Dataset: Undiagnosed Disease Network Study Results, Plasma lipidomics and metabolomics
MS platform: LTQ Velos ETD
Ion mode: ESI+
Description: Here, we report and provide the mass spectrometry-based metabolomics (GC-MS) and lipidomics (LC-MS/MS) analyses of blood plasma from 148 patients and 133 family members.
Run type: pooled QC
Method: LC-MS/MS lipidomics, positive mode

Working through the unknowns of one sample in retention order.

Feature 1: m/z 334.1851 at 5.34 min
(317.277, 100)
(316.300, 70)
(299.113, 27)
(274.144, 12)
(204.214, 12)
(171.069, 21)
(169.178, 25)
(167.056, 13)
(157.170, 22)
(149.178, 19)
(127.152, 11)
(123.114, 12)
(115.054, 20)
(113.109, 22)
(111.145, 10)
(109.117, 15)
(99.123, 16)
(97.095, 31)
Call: Composition C15H28NO7+; not identified further. A better scan would help confirm this. Some main peaks are unassigned, so the spectrum may be mixed.

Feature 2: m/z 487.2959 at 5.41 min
(431.234, 16) C25H36O4P+ loss of C4H8
(375.171, 100) C21H28O4P+ loss of C8H16
(319.109, 19) C17H20O4P+ loss of C12H24
Call: Tentatively CC(C)(C)c1cc2c(c(C(C)(C)C)c1)OP(=O)(O)Oc1c(cc(C(C)(C)C)cc1C(C)(C)C)C2 (C29H43O4P, [M+H]+). Likely class: Organic phosphoric acids and derivatives.
Possible structures for C29H43O4P [M+H]+ (probability): CC(C)(C)c1cc2c(c(C(C)(C)C)c1)OP(=O)(O)Oc1c(cc(C(C)(C)C)cc1C(C)(C)C)C2, p=0.54 | CC(C)(C)c1ccc2c(C(C)(C)C)c1Cc1c(C(C)(C)C)ccc(c1C(C)(C)C)OP(=O)(O)O2, p=0.04 | COP1(=O)Oc2c(cc(C(C)(C)C)cc2C(C)(C)C)-c2cc(C(C)(C)C)cc(C(C)(C)C)c2O1, p=0.04 | CC(C)(C)c1cc2c(c(C(C)(C)C)c1)Cc1c(cc(C(C)(C)C)cc1C(C)(C)C)OP(=O)(O)O2, p=0.04 | something else, p=0.34

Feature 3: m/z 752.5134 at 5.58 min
(321.242, 6) C20H33O3+
(277.216, 94) C18H29O2+
(275.237, 4) C19H31O+
(259.205, 9) C18H27O+
(233.190, 63) C16H25O+
(209.117, 8) C12H17O3+
(193.122, 4)
(191.106, 7) C12H15O2+
(177.112, 24) C8H17O4+
(175.096, 6) C8H15O4+
(167.106, 4)
(165.091, 23) C10H13O2+
(163.111, 4) C11H15O+
(149.096, 7) C10H13O+
(147.080, 19) C10H11O+
(133.086, 100) C6H13O3+
(131.070, 11) C6H11O3+
(121.065, 19) C8H9O+
Call: [M+NH4]+ of C38H70O13; a weak lead is CC(C)(C)CC(C)(C)c1ccc(OCCOCCOCCOCCOCCOCCOCCOCCOCCOCCOCCOCCO)cc1 or something close to it.
Possible structures for C38H70O13 [M+NH4]+ (probability): CC(C)(C)CC(C)(C)c1ccc(OCCOCCOCCOCCOCCOCCOCCOCCOCCOCCOCCOCCO)cc1, p=0.42 | CCCCCCCCc1ccc(OCCOCCOCCOCCOCCOCCOCCOCCOCCOCCOCCOCCO)cc1, p=0.17 | something else, p=0.41

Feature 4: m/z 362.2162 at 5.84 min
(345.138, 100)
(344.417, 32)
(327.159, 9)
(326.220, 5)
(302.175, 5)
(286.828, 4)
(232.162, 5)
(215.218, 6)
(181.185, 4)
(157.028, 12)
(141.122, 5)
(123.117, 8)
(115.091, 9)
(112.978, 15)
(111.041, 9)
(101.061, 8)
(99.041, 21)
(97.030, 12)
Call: Composition C17H32NO7+; not identified further. A better scan would help confirm this. Some main peaks are unassigned, so the spectrum may be mixed.

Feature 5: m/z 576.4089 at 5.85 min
(559.383, 9) C30H55O9+ loss of NH3
(447.258, 14) C22H39O9+ loss of C8H19N
(321.242, 11)
(277.216, 96) C18H29O2+
(259.205, 6) C18H27O+
(233.190, 47) C16H25O+
(221.138, 5) C10H21O5+
(209.117, 18) C12H17O3+
(191.106, 6) C12H15O2+
(177.112, 30) C8H17O4+
(175.096, 4)
(167.106, 4)
(165.091, 42) C10H13O2+
(149.096, 4) C10H13O+
(147.080, 14) C10H11O+
(133.086, 100) C6H13O3+
(131.070, 5) C6H11O3+
(121.065, 25) C8H9O+
Call: Tentatively Anapoe-X-114, CC(C)(C)CC(C)(C)c1ccc(OCCOCCOCCOCCOCCOCCOCCOCCO)cc1 (C30H54O9, [M+NH4]+). Likely class: Benzene and substituted derivatives.
Possible structures for C30H54O9 [M+NH4]+ (probability): Anapoe-X-114, CC(C)(C)CC(C)(C)c1ccc(OCCOCCOCCOCCOCCOCCOCCOCCO)cc1, p=0.61 | something else, p=0.39

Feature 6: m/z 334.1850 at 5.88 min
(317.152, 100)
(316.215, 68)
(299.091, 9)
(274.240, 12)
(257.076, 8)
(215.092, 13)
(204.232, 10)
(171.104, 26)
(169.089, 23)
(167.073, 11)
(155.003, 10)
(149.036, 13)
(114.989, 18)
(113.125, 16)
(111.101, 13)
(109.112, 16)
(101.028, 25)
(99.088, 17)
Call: Ion formula probably C15H28NO7+. A better scan would help confirm this. Some main peaks are unassigned, so the spectrum may be mixed.

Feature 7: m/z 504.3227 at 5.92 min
(487.296, 18) C29H44O4P+ loss of NH3
(431.234, 63) C25H36O4P+ loss of C4H11N
(375.171, 100) C21H28O4P+ loss of C8H19N
(319.108, 7) C17H20O4P+ loss of C12H27N
Call: Ion formula probably C29H47NO4P+.
Possible structures for C29H43O4P [M+NH4]+ (probability): CC(C)(C)c1cc2c(c(C(C)(C)C)c1)OP(=O)(O)Oc1c(cc(C(C)(C)C)cc1C(C)(C)C)C2, p=0.47 | something else, p=0.53

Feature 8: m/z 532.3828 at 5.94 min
(515.357, 14) C28H51O8+ loss of NH3
(431.234, 8)
(403.232, 36) C20H35O8+ (*c1ccc(OCCOCCOCCOCCOCCOCCOCCO)cc1)
(375.171, 10)
(359.206, 6) C18H31O7+ loss of C10H23NO
(321.242, 12)
(315.179, 7) C16H27O6+
(277.216, 94) C18H29O2+ (*CCOCCOc1ccc(C(C)(C)CC(C)(C)C)cc1)
(259.205, 5) C18H27O+
(233.190, 46) C16H25O+ (*CCOc1ccc(C(C)(C)CC(C)(C)C)cc1)
(221.138, 5)
(209.117, 26) C12H17O3+
(191.106, 6) C12H15O2+
(177.112, 30)
(165.091, 53) C10H13O2+
(147.080, 14) C10H11O+
(133.086, 100)
(121.065, 31) C8H9O+
Call: Likely CC(C)(C)CC(C)(C)c1ccc(OCCOCCOCCOCCOCCOCCOCCO)cc1 (C28H50O8, [M+NH4]+). Likely class: Benzene and substituted derivatives.
Possible structures for C28H50O8 [M+NH4]+ (probability): CC(C)(C)CC(C)(C)c1ccc(OCCOCCOCCOCCOCCOCCOCCO)cc1, p=0.73 | something else, p=0.27

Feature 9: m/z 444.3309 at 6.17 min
(427.304, 10) C24H43O6+ loss of NH3
(321.242, 3)
(315.179, 100) C16H27O6+ (*c1ccc(OCCOCCOCCOCCOCCO)cc1)
(277.216, 31)
(271.153, 6) C14H23O5+ loss of C10H23NO
(233.189, 16) C16H25O+ (*CCOc1ccc(C(C)(C)CC(C)(C)C)cc1)
(227.127, 8) C12H19O4+
(209.117, 24) C12H17O3+
(177.112, 11)
(165.091, 49) C10H13O2+
(147.080, 6) C10H11O+
(133.086, 54)
(121.064, 32) C8H9O+
Call: Likely CC(C)(C)CC(C)(C)c1ccc(OCCOCCOCCOCCOCCO)cc1 (C24H42O6, [M+NH4]+). Likely class: Benzene and substituted derivatives.
Possible structures for C24H42O6 [M+NH4]+ (probability): CC(C)(C)CC(C)(C)c1ccc(OCCOCCOCCOCCOCCO)cc1, p=0.71 | CCCCCC(C)(C)c1ccc(OCCOCCOCCOCCOCCO)cc1, p=0.04 | something else, p=0.25

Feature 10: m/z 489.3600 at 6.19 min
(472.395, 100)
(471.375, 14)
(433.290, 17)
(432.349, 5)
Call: Ion formula probably C26H50NO7+. What was isolated is the M+1 isotope of that ion.

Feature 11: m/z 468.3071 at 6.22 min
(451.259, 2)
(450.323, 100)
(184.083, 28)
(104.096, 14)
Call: Composition C22H47NO7P+; not identified further. A better scan would help confirm this. Some main peaks are unassigned, so the spectrum may be mixed.

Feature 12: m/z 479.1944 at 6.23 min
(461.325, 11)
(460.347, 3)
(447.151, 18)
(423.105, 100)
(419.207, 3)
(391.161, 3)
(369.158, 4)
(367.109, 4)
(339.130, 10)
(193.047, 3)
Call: Ion formula probably C21H37O8P2+. A better scan would help confirm this. Some main peaks are unassigned, so the spectrum may be mixed.

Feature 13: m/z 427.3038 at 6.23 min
(427.302, 3) precursor
(315.180, 48) C16H27O6+ loss of C8H16
(277.216, 51) C18H29O2+ loss of C6H14O4
(271.154, 7) C14H23O5+ loss of C10H20O
(233.190, 46) C16H25O+ loss of C8H18O5
(227.128, 7) C12H19O4+
(209.117, 30) C12H17O3+
(203.128, 3)
(185.117, 5) C10H17O3+
(177.112, 12)
(165.091, 91) C10H13O2+
(149.096, 4)
(147.080, 19) C10H11O+
(139.112, 2)
(133.086, 82)
(121.065, 100) C8H9O+
(93.069, 3)
Call: Tentatively CC(C)(C)CC(C)(C)c1ccc(OCCOCCOCCOCCOCCO)cc1 (C24H42O6, [M+H]+). Likely class: Benzene and substituted derivatives.
Possible structures for C24H42O6 [M+H]+ (probability): CC(C)(C)CC(C)(C)c1ccc(OCCOCCOCCOCCOCCO)cc1, p=0.69 | CCCCCC(C)(C)c1ccc(OCCOCCOCCOCCOCCO)cc1, p=0.04 | something else, p=0.27

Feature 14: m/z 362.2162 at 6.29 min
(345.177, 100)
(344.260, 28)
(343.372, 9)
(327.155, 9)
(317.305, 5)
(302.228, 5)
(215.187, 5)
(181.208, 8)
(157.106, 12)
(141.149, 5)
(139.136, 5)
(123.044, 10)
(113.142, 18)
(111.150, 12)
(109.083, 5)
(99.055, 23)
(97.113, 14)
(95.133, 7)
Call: Composition C17H32NO7+; not identified further. A better scan would help confirm this.

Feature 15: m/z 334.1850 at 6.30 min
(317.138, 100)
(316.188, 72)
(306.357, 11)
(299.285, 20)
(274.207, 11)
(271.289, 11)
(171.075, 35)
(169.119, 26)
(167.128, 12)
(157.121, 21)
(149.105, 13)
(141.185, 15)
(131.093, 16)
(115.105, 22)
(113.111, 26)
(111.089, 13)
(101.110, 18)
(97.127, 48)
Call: Composition C15H28NO7+; not identified further. A better scan would help confirm this. Some main peaks are unassigned, so the spectrum may be mixed.

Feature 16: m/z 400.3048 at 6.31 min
(345.361, 9)
(340.253, 11)
(311.293, 29) C20H39O2+ loss of C2H3NO3
(300.165, 14)
(287.048, 7)
(277.189, 8)
(271.153, 100) C14H23O5+ (*c1ccc(OCCOCCOCCOCCO)cc1)
(200.076, 46)
(199.073, 91)
(165.091, 50) C10H13O2+
(143.010, 20)
(133.086, 33)
(121.064, 32) C8H9O+
(111.104, 9)
(102.958, 8)
Call: Likely Triton X-45(n=4), CC(C)(C)CC(C)(C)c1ccc(OCCOCCOCCOCCO)cc1 (C22H38O5, [M+NH4]+). Likely class: Benzene and substituted derivatives.
Possible structures for C22H38O5 [M+NH4]+ (probability): Triton X-45(n=4), CC(C)(C)CC(C)(C)c1ccc(OCCOCCOCCOCCO)cc1, p=0.70 | something else, p=0.30

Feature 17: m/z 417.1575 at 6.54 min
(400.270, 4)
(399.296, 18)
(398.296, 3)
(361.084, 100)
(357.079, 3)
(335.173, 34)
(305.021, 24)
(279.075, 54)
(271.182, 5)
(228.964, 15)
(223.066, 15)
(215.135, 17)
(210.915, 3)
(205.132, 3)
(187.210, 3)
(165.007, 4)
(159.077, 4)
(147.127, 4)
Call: Ion formula probably C19H31O6P2+. A better scan would help confirm this. Some main peaks are unassigned, so the spectrum may be mixed.

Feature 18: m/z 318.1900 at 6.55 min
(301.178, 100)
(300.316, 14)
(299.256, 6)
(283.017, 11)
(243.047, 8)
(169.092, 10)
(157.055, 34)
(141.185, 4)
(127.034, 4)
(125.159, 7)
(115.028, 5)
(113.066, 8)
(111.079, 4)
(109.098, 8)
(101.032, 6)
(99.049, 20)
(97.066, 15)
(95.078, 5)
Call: Composition C15H28NO6+; not identified further. A better scan would help confirm this. Some main peaks are unassigned, so the spectrum may be mixed.

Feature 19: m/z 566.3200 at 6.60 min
(566.321, 20) precursor
(507.247, 100) C25H41NaO7P+ loss of C3H9N
(383.255, 25)
(361.273, 15) C23H37O3+
(146.982, 52) C2H5NaO4P+
(104.107, 4) C5H14NO+
Call: Probably LPC 20:4, C28H50NO7P, as [M+Na]+.

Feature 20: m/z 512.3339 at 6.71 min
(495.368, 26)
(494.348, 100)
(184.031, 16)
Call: Composition C24H51NO8P+; not identified further. A better scan would help confirm this. Some main peaks are unassigned, so the spectrum may be mixed.

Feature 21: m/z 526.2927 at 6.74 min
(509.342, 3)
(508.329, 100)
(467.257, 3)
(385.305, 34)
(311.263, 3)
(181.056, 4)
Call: Composition C27H45NO7P+; not identified further. A better scan would help confirm this.

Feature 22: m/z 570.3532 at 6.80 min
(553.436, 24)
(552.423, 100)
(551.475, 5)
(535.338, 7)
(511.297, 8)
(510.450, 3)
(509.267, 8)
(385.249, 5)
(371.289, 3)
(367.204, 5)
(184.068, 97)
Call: Ion formula probably C30H53NO7P+. A better scan would help confirm this. Some main peaks are unassigned, so the spectrum may be mixed.

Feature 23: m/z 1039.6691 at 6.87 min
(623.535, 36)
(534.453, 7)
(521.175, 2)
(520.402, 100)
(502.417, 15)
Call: Ion formula probably C52H101N2O14P2+. A better scan would help confirm this. Some main peaks are unassigned, so the spectrum may be mixed.

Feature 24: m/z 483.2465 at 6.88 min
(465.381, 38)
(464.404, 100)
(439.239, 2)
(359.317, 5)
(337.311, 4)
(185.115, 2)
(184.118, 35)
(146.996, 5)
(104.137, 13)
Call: Ion formula probably C23H41NaO7P+. Another ion of the same compound would help confirm this. Some main peaks are unassigned, so the spectrum may be mixed.

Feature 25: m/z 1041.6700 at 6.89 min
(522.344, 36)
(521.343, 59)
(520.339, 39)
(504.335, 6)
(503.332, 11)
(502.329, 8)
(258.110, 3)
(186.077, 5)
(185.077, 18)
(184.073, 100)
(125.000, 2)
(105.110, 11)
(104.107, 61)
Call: Ion formula probably C52H101N2O14P2+. What was isolated is the M+2 isotope of that ion.
